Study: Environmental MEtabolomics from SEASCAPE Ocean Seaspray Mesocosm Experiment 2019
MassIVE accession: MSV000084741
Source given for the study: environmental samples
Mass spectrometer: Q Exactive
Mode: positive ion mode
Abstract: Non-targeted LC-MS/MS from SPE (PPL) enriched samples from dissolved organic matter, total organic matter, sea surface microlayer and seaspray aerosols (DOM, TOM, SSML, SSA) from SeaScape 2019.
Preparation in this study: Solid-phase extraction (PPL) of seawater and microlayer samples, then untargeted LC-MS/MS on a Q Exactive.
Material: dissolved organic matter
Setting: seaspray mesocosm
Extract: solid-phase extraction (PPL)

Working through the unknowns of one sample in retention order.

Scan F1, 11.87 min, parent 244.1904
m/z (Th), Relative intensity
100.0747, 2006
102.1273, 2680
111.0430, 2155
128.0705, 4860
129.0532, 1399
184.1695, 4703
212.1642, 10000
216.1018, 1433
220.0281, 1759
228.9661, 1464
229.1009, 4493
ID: Neutral losses: CH4O to 212.1642, C2H4O2 to 184.1695. C13H26NO3+; most likely C13H25NO3 as [M+H]+. No structure assigned.
Chance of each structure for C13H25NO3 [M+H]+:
7-(hexylamino)-7-oxoheptanoic acid, CCCCCCNC(=O)CCCCCC(=O)O, p=12%
not listed, p=88%

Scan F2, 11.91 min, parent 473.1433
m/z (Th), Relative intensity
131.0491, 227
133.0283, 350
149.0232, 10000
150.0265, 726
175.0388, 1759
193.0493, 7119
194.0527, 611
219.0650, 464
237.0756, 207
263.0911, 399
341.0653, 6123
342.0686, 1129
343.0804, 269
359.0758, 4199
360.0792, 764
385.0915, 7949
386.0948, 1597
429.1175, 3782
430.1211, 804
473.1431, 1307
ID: Tentatively O=C1OCCOCCOC(=O)c2cccc(c2)C(=O)OCCOCCOC(=O)c2cccc1c2 or a related isomer (C24H24O10, [M+H]+). Likely class: Carboxylic acids and derivatives.
Chance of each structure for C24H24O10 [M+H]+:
O=C1OCCOCCOC(=O)c2ccc(cc2)C(=O)OCCOCCOC(=O)c2ccc1cc2, p=30%
O=C1OCCOCCOC(=O)c2cccc(c2)C(=O)OCCOCCOC(=O)c2cccc1c2, p=10%
O=C1OCCOCCOC(=O)c2ccccc2C(=O)OCCOCCOC(=O)c2ccccc21, p=5%
not listed, p=55%

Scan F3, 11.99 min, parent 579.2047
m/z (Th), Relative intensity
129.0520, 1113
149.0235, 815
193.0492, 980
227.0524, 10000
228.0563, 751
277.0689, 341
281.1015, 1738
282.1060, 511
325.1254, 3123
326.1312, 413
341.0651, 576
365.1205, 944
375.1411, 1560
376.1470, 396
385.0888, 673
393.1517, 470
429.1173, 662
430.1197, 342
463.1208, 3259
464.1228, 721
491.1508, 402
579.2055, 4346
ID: C26H36NaO13+; most likely C26H36O13 as [M+Na]+. No structure assigned. This scan alone may not settle the call.

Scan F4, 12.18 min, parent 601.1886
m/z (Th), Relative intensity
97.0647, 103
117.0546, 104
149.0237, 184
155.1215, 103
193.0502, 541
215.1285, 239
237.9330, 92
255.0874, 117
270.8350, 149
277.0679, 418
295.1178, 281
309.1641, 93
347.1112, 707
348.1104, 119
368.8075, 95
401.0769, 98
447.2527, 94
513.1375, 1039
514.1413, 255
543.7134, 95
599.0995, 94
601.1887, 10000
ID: C28H34NaO13+; most likely C28H34O13 as [M+Na]+. No structure assigned.
Chance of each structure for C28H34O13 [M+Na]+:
O=C(OCCOCCO)c1ccccc1C(=O)OCCOCCOC(=O)c1ccccc1C(=O)OCCOCCO, p=28%
O=C(OCCOCCO)c1ccc(C(=O)OCCOCCOC(=O)c2ccc(C(=O)OCCOCCO)cc2)cc1 (in silico), p=13%
not listed, p=59%

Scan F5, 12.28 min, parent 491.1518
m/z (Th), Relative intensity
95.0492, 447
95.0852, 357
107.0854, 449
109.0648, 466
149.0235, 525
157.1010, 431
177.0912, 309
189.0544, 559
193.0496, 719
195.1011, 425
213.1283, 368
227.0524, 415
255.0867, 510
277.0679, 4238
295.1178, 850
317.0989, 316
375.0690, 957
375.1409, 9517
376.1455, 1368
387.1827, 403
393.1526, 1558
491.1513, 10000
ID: C22H28NaO11+; most likely C22H28O11 as [M+Na]+. No structure assigned.

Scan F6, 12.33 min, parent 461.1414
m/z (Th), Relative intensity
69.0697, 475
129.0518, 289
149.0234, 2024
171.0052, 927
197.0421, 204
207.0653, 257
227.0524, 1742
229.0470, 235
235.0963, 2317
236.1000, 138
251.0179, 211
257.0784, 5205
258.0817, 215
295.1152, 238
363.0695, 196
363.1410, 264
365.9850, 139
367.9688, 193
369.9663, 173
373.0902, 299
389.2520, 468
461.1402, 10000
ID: C21H26NaO10+; most likely C21H26O10 as [M+Na]+. No structure assigned.

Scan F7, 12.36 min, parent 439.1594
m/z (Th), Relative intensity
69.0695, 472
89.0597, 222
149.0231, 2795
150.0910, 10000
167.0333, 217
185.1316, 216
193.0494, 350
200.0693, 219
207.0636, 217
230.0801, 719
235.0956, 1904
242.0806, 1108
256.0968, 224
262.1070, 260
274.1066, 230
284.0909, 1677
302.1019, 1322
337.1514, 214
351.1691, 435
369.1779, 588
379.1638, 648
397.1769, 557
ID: Composition C21H27O10+; not identified further. This scan alone may not settle the call. Much of the strong signal is not assigned to this ion.

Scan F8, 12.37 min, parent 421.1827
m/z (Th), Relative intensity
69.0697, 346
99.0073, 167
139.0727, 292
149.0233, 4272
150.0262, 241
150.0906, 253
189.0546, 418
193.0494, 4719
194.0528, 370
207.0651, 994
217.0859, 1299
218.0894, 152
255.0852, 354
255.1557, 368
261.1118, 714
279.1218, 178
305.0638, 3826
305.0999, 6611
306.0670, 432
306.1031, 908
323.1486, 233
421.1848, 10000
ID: C20H30NaO8+; most likely C20H30O8 as [M+Na]+. No structure assigned. Likely class: Benzene and substituted derivatives.
Chance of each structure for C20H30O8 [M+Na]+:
bis[2-(2-ethoxyethoxy)ethyl] benzene-1,2-dicarboxylate, CCOCCOCCOC(=O)c1ccccc1C(=O)OCCOCCOCC, p=17%
bis[2-(2-ethoxyethoxy)ethyl] benzene-1,3-dicarboxylate, CCOCCOCCOC(=O)c1cccc(C(=O)OCCOCCOCC)c1, p=9%
bis[2-(2-ethoxyethoxy)ethyl] benzene-1,4-dicarboxylate, CCOCCOCCOC(=O)c1ccc(C(=O)OCCOCCOCC)cc1, p=8%
bis[1-(1-ethoxyethoxy)ethyl] benzene-1,4-dicarboxylate, CCOC(C)OC(C)OC(=O)c1ccc(C(=O)OC(C)OC(C)OCC)cc1, p=5%
bis[2,2-bis(hydroxymethyl)butyl] benzene-1,4-dicarboxylate, CCC(CO)(CO)COC(=O)c1ccc(C(=O)OCC(CC)(CO)CO)cc1, p=4%
not listed, p=57%

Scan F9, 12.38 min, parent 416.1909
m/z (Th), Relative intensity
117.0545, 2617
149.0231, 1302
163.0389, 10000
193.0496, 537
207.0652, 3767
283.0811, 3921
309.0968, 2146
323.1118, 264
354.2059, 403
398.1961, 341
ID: C19H30NO9+; most likely C19H26O9 as [M+NH4]+. No structure assigned. Likely class: Benzene and substituted derivatives.

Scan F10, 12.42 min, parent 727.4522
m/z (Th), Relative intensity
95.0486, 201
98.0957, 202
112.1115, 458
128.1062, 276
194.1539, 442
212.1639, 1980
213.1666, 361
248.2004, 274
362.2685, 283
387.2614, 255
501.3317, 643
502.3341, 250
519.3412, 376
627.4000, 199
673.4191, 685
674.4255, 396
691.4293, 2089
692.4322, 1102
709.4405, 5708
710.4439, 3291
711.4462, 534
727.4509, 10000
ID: Neutral losses: H2O to 709.4405, 3 H2O to 673.4191. C41H63N2O9+; most likely C41H62N2O9 as [M+H]+. No structure assigned.

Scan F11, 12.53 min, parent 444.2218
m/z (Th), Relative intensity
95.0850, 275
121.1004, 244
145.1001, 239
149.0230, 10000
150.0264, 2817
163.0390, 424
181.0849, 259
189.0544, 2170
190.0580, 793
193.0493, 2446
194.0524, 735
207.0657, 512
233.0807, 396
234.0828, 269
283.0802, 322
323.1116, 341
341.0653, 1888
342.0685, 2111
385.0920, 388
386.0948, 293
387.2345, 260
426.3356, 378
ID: C21H34NO9+; most likely C21H30O9 as [M+NH4]+. No structure assigned. Likely class: Benzene and substituted derivatives.

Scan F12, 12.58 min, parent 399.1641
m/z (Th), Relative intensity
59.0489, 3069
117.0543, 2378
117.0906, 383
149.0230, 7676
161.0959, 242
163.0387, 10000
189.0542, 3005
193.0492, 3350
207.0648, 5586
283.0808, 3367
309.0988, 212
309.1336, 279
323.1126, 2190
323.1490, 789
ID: Tentative composition C19H27O9+.

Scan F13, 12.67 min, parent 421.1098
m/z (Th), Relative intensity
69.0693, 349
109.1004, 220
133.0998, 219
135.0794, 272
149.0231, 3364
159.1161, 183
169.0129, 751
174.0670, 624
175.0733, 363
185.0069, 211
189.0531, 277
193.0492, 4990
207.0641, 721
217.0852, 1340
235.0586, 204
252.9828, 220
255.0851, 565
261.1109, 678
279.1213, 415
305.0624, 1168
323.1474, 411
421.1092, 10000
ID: C18H22NaO10+; most likely C18H22O10 as [M+Na]+. No structure assigned. This ion alone may not settle the call.

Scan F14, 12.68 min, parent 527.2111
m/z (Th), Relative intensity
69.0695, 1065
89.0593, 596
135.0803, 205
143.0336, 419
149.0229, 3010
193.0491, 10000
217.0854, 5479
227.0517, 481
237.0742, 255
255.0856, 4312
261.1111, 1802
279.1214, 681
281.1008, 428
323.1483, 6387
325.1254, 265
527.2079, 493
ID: Tentative composition C25H35O12+. This ion alone may not settle the call.

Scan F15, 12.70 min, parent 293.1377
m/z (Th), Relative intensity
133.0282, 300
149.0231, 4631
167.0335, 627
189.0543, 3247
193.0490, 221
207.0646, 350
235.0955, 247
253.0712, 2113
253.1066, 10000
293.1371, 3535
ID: Tentative composition C16H21O5+.
